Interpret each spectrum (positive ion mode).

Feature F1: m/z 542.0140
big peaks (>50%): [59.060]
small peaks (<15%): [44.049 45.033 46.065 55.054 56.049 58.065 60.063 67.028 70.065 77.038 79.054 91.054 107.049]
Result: By mass alone: 91.054 C7H7+, 77.038 C6H5+, 59.060 C2H7N2+, 58.065 C3H8N+. Eluted at 314 s.

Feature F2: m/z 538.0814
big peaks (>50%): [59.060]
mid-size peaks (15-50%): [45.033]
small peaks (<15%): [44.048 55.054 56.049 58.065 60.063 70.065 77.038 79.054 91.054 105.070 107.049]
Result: By mass alone: 91.054 C7H7+, 77.038 C6H5+, 59.060 C2H7N2+, 58.065 C3H8N+. Eluted at 314 s.

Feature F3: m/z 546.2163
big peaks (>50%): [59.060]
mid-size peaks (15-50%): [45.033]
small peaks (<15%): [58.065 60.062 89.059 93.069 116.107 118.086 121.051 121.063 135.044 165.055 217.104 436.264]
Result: By mass alone: 59.060 C2H7N2+, 58.065 C3H8N+. Eluted at 315 s.

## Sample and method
Species named by the depositors: Water
Method: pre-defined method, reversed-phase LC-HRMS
Material: drinking water passive sampler extract
Keywords: Network
